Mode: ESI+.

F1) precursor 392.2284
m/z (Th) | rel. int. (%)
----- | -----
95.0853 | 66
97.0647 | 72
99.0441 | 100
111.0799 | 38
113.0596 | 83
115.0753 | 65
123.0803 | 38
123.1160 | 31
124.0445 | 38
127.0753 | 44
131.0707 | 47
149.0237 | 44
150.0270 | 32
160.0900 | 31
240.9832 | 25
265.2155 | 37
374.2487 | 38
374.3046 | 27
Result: Tentative composition C18H34NO8+. Confidence 0.66. It comes off at 539 s.

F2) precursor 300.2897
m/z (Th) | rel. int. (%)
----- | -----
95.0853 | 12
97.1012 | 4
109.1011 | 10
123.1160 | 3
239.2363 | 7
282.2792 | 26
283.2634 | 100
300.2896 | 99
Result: Mass differences fit NH3 to 283.2634, H2O to 282.2792. Likely Palmitoylethanolamide, CCCCCCCCCCCCCCCC(=O)NCCO or a close isomer (C18H37NO2, [M+H]+). Likely class: Organonitrogen compounds. Confidence 0.74. It comes off at 546 s.
Chance of each structure for C18H37NO2 [M+H]+: Palmitoylethanolamide, CCCCCCCCCCCCCCCC(=O)NCCO, p=0.74; 2-aminoethyl hexadecanoate, CCCCCCCCCCCCCCCC(=O)OCCN, p=0.04; other, p=0.22

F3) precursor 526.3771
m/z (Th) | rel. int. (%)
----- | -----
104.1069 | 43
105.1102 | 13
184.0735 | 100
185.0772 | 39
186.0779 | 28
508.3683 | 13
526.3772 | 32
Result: Mass differences fit H2O to 508.3683. Ion formula C26H55NO7P+; adduct and structure open. What was isolated is the M+2 isotope of that ion. Confidence 0.97. It comes off at 559 s.

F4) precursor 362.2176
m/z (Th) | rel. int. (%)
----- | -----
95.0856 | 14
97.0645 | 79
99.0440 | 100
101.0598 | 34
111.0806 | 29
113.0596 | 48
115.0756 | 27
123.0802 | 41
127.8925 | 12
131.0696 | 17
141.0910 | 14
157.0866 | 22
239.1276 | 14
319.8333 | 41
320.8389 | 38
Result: Ion C17H32NO7+, likely [M+NH4]+ of C17H28O7; structure open. Confidence 0.78. It comes off at 568 s.

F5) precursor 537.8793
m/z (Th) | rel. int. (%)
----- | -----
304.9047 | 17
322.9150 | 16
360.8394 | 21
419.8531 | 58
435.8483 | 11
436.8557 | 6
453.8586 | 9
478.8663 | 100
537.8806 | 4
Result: Likely inorganic or metal-containing ion. Confidence 0.80. It comes off at 558 s.

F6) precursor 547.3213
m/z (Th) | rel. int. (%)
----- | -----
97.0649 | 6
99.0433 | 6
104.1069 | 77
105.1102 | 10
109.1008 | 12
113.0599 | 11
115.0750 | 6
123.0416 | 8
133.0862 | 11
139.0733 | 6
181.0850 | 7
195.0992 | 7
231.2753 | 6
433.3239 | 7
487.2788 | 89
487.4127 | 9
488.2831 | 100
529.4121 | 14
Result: Small ions: 113.0599 C6H9O2+, 109.1008 C8H13+, 104.1069 C5H14NO+. Possible markers: 104.1069 (choline). No confident formula. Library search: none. It comes off at 569 s.

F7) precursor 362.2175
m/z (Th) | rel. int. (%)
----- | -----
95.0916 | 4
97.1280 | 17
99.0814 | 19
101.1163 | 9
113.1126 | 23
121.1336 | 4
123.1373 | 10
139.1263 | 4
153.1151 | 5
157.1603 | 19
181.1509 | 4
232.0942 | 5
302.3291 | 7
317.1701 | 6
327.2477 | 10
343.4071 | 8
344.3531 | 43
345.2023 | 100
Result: Ion formula C17H32NO7+; adduct and structure open. A better scan would help confirm this. It comes off at 543 s.

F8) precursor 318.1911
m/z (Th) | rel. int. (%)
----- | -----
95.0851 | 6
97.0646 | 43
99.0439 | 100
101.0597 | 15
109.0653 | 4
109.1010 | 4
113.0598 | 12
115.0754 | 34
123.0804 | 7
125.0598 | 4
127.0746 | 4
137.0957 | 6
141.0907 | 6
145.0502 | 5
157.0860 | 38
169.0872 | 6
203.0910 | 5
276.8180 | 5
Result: Ion C15H28NO6+, likely [M+NH4]+ of C15H24O6; structure open. Confidence 0.87. It comes off at 539 s.
Chance of each structure for C15H24O6 [M+NH4]+: CC=COC1C(C2COC(C)(C)O2)OC2OC(C)(C)OC21, p=0.11; other, p=0.89

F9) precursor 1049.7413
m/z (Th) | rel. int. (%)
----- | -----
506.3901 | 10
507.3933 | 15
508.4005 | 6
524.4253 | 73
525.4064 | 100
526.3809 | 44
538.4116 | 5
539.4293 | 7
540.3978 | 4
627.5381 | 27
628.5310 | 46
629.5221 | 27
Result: Ion formula C52H109N2O14P2+; adduct and structure open. What was isolated is the M+2 isotope of that ion. It comes off at 551 s.

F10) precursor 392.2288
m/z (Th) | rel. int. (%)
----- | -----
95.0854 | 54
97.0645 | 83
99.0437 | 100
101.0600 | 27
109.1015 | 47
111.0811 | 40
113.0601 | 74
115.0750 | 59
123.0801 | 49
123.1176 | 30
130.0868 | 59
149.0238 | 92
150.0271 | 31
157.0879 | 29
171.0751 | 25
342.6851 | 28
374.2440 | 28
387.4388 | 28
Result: Tentative composition C18H34NO8+. A better scan would help confirm this. Confidence 0.70. It comes off at 574 s.

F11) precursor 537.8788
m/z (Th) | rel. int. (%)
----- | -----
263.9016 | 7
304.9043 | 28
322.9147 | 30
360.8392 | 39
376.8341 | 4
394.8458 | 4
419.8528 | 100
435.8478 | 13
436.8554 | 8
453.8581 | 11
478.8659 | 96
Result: Likely inorganic or metal-containing ion. Confidence 0.80. It comes off at 567 s.

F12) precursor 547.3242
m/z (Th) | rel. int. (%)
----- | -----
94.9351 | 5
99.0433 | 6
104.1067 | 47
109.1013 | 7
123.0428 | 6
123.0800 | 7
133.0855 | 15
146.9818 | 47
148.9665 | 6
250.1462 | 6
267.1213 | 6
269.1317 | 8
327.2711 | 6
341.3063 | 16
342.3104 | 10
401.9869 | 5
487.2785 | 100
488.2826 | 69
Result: Small ions: 109.1013 C8H13+, 104.1067 C5H14NO+. Possible markers: 104.1067 (choline). No confident formula. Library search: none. It comes off at 540 s.

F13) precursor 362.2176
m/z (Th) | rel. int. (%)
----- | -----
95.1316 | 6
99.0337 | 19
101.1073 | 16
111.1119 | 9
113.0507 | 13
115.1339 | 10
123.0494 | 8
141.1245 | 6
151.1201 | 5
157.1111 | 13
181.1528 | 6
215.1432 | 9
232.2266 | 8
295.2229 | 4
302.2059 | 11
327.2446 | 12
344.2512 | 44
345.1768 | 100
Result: Ion formula C17H32NO7+; adduct and structure open. A better scan would help confirm this. It comes off at 569 s.

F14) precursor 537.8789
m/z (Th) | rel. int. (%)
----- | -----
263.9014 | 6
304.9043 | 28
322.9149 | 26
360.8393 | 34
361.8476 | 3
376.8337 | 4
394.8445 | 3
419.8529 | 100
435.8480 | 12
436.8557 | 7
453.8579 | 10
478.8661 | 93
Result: Likely inorganic or metal-containing ion. Confidence 0.80. It comes off at 543 s.

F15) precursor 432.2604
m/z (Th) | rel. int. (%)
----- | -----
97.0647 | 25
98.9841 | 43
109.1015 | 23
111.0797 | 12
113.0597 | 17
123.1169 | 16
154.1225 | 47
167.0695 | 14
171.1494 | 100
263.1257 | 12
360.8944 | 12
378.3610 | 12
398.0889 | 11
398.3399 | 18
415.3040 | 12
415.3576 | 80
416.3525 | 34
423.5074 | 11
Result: Small ions: 171.1494 C9H19N2O+, 154.1225 C9H16NO+, 97.0647 C6H9O+. No confident formula. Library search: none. It comes off at 571 s.

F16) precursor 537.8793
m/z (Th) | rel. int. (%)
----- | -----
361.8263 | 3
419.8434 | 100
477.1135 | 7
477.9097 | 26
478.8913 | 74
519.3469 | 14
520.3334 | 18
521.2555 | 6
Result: Likely inorganic or metal-containing ion. A better scan would help confirm this. Confidence 0.78. It comes off at 558 s.

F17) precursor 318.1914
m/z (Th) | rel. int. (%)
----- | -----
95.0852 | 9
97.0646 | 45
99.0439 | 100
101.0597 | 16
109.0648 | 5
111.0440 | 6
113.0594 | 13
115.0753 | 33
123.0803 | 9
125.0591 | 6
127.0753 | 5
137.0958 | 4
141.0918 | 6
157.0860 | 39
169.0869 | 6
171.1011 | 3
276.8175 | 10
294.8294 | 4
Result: Ion C15H28NO6+, likely [M+NH4]+ of C15H24O6; structure open. Confidence 0.87. It comes off at 573 s.
Chance of each structure for C15H24O6 [M+NH4]+: CC=COC1C(C2COC(C)(C)O2)OC2OC(C)(C)OC21, p=0.11; other, p=0.89

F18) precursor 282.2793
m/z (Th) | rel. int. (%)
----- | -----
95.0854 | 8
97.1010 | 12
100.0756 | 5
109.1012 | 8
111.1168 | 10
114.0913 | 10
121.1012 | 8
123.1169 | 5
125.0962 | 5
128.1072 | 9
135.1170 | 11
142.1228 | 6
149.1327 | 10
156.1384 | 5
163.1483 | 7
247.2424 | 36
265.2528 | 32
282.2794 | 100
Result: Mass differences fit NH3 to 265.2528, H2O + NH3 to 247.2424. Tentatively the lipid FA 18:1 amide (C18H35NO, [M+H]+). Confidence 0.53. It comes off at 575 s.

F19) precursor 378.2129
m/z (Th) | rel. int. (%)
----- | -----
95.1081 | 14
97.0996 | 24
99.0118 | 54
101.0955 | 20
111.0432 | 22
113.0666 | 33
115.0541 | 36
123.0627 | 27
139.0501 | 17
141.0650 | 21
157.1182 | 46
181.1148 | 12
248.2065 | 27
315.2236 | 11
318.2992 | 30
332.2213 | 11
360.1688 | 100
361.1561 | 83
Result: Small ions: 139.0501 C6H7N2O2+, 115.0541 C9H7+. No confident formula. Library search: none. It comes off at 573 s.

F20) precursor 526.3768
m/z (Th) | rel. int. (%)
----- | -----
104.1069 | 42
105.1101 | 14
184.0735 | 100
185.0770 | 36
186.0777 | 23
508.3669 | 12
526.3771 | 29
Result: Mass differences fit H2O to 508.3669. Tentative composition C26H55NO7P+. What was isolated is the M+2 isotope of that ion. Confidence 0.83. It comes off at 548 s.

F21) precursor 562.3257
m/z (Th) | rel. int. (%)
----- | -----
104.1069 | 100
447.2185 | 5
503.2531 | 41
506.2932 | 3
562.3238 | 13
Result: Mass differences fit C3H9N to 503.2531. Tentatively the lipid LPC 18:0 (C26H54NO7P, [M+K]+). Confidence 0.69. It comes off at 554 s.

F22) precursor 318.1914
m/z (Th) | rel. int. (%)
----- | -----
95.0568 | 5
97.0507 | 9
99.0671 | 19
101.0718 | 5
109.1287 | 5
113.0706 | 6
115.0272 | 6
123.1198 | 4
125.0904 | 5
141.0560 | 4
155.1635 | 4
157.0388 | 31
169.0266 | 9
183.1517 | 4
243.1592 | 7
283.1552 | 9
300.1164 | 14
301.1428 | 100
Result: Ion formula C15H28NO6+; adduct and structure open. A better scan would help confirm this. Much of the strong signal is not assigned to this ion. It comes off at 574 s.

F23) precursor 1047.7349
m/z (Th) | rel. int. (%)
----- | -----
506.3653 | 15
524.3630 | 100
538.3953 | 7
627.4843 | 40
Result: Ion formula C52H109N2O14P2+; adduct and structure open. Much of the strong signal is not assigned to this ion. It comes off at 549 s.

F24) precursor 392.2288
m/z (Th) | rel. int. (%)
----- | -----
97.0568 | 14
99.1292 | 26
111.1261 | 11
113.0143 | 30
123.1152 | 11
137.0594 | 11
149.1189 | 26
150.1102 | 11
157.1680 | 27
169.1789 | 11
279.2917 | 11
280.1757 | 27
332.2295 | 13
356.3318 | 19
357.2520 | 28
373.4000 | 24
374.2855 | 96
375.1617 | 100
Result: Tentative composition C18H34NO8+. A better scan would help confirm this. It comes off at 574 s.

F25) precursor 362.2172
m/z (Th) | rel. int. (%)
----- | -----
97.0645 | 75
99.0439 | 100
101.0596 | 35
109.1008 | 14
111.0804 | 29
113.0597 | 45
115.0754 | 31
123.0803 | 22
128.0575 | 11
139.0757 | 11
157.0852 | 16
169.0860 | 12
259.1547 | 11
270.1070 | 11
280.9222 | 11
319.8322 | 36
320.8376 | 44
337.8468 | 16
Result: Ion C17H32NO7+, likely [M+NH4]+ of C17H28O7; structure open. A better scan would help confirm this. Confidence 0.75. It comes off at 561 s.

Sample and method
Acquired on: LTQ Velos ETD
Run type: pooled QC
Method: LC-MS/MS lipidomics positive mode
Study: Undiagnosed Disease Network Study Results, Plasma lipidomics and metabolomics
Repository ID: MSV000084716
